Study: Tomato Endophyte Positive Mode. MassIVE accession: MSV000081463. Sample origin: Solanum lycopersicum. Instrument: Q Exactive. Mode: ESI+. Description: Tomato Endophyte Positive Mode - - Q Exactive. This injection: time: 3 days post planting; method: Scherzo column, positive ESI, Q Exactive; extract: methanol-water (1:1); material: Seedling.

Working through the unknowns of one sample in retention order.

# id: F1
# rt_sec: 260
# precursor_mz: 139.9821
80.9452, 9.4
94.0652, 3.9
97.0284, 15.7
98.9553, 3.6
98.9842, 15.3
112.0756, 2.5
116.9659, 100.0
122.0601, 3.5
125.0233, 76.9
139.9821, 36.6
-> Likely inorganic or metal-containing ion. A better scan would help confirm this. Estimated probability 0.78.

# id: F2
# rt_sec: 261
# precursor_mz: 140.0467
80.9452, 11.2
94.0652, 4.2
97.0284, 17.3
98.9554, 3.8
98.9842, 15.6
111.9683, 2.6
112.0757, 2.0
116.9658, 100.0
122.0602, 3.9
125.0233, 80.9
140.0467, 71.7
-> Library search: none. No formula scored well. Low-mass fragments fit 125.0233 C6H5O3+, 97.0284 C5H5O2+.

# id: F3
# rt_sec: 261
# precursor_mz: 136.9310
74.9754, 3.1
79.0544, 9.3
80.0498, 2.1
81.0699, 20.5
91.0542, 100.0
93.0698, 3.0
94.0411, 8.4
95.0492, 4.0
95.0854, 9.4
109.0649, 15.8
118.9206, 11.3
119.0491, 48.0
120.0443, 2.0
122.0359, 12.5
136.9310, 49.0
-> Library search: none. No formula scored well. Neutral losses: H2O to 118.9206.

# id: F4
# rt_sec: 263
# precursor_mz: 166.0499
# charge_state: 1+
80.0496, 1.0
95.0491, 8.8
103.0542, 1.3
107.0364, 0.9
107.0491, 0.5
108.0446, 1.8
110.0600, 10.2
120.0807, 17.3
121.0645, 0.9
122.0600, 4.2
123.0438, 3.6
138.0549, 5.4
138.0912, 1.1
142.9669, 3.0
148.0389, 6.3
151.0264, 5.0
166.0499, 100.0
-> C8H8NO3+; most likely C8H7NO3 as [M+H]+. No structure assigned. Estimated probability 0.87.
Peaks: 80.0496 C5H6N+ | 95.0491 C6H7O+ | 108.0446 C6H6NO+ | 110.0600 C6H8NO+ | 122.0600 C7H8NO+ | 123.0438 C7H7O2+ | 138.0549 C7H8NO2+ | 148.0389 C8H6NO2+ | 151.0264 C7H5NO3+• | 166.0499 precursor
Ranked candidates for C8H7NO3 [M+H]+: Coixol, COc1ccc2nc(O)oc2c1 (0.45) | 5-methoxy-3H-1,3-benzoxazol-2-one, COc1ccc2oc(=O)[nH]c2c1 (0.11) | something else (0.44)

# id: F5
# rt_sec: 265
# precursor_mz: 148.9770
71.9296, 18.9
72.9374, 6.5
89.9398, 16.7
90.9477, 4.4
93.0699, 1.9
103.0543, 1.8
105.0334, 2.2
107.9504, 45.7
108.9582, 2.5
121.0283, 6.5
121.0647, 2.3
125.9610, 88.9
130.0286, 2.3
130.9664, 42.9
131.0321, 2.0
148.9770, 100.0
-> Reads as iron adduct ion (FeC2H7NO3+). Estimated probability 0.97.

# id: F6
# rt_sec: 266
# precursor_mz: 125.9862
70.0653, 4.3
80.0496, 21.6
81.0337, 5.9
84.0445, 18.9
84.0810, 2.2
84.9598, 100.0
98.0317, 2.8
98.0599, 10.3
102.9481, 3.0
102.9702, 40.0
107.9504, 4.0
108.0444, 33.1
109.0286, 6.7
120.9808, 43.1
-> Reads as calcium adduct ion (CaC3H4NO2+). Estimated probability 0.65.

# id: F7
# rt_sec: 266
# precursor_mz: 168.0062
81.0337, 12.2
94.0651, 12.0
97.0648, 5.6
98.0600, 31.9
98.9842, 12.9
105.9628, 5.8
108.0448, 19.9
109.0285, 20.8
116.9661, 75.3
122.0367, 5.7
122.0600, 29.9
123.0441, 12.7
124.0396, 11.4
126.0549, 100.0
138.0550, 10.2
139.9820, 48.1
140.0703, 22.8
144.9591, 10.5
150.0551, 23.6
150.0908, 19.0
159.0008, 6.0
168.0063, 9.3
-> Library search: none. No formula scored well.

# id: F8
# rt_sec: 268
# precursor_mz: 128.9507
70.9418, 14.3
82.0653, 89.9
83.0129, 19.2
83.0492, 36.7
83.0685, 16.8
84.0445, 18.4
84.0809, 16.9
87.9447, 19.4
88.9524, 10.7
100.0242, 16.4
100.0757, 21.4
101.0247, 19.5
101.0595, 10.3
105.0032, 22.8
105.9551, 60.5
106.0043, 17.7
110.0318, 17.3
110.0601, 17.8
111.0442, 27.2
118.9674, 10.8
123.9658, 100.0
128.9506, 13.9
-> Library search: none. No formula scored well.
